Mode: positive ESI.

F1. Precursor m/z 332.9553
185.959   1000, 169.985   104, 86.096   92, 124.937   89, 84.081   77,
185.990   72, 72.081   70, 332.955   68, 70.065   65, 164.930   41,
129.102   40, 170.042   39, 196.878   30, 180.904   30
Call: Low-mass fragments fit 86.096 C5H12N+, 84.081 C5H10N+, 72.081 C4H10N+, 70.065 C4H8N+. Observed at 0.3 min.

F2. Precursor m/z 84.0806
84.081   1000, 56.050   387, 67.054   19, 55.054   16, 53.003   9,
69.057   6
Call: Losses from the precursor: C2H4 to 56.050. Composition C5H10N+; not identified further. A better scan would help confirm this. Observed at 1.2 min.

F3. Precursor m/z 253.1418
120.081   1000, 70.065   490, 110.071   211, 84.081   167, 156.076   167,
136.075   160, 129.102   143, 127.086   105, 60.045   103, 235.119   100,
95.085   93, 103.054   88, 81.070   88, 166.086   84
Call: Low-mass fragments fit 156.076 C6H10N3O2+, 120.081 C8H10N+, 110.071 C5H8N3+, 84.081 C5H10N+, 70.065 C4H8N+. Often a marker: 120.081 (phenylalanine immonium), 110.071 (histidine immonium), 84.081 (lysine or pipecolate immonium); isomers are possible. Observed at 1.5 min.

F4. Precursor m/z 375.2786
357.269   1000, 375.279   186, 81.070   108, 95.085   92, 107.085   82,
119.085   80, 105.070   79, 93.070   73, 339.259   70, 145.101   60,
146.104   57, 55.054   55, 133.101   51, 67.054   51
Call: Losses from the precursor: H2O to 357.269. Low-mass fragments fit 119.085 C9H11+, 107.085 C8H11+, 105.070 C8H9+, 95.085 C7H11+, 81.070 C6H9+. Observed at 2.7 min.

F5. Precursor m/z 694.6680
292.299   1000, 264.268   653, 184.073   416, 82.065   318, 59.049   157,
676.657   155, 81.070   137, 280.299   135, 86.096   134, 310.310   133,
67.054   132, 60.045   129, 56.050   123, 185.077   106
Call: Losses from the precursor: H2O to 676.657. Low-mass fragments fit 86.096 C5H12N+, 82.065 C5H8N+, 81.070 C6H9+, 67.054 C5H7+, 59.049 C3H7O+. Observed at 3.7 min.

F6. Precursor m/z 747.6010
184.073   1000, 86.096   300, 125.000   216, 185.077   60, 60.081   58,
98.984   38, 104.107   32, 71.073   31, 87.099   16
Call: Low-mass fragments fit 86.096 C5H12N+, 60.081 C3H10N+. Ranked ion formulas (unconfirmed): C41H84N2O7P+, score 0.20. Observed at 3.8 min.

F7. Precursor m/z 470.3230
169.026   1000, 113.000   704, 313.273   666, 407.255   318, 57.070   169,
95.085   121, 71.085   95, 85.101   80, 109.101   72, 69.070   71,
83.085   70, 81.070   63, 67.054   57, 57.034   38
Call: Assigned ions: 407.255 C20H40O6P+, 313.273 C19H37O3+, 169.026 C4H10O5P+, 113.000 CH6O4P+, 95.085 C7H11+, 57.070 C4H9+. C22H49NO7P+; most likely C22H45O7P as [M+NH4]+. No structure assigned. Observed at 3.9 min.
Ranked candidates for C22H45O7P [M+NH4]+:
  0.15 CCCCCCCCCCCCCCCC(=O)OCC(O)COP(=O)(OC)OCC (in silico)
  0.06 CCCCCCCCCCCCCCCCCC(=O)OCC(O)COP(=O)(O)OC
  0.79 not listed

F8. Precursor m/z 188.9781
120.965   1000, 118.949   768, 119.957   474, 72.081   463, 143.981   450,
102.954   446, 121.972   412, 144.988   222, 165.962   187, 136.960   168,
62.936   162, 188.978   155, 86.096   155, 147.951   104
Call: Reads as inorganic or metal-containing ion. Observed at 5.7 min.

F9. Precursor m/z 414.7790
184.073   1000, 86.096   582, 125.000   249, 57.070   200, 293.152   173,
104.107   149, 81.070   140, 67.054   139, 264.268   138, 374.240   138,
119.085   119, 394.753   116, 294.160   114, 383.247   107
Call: Low-mass fragments fit 104.107 C5H14NO+, 86.096 C5H12N+, 81.070 C6H9+, 67.054 C5H7+, 57.070 C4H9+. Observed at 5.7 min.

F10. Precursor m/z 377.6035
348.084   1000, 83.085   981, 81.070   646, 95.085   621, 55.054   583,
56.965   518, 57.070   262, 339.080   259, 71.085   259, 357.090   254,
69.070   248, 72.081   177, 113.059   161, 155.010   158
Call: Low-mass fragments fit 95.085 C7H11+, 83.085 C6H11+, 81.070 C6H9+, 57.070 C4H9+, 55.054 C4H7+. Observed at 6.0 min.

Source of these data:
Source: Mus musculus
Mass spectrometer: Q Exactive
Sample: material: stomach tissue; health: uninfected; time: 89 days; method: C8 reverse phase, positive ESI, Q Exactive Plus, ddMS2; stomach position: middle
Project: Mice GIMap Stomach Positive
Accession: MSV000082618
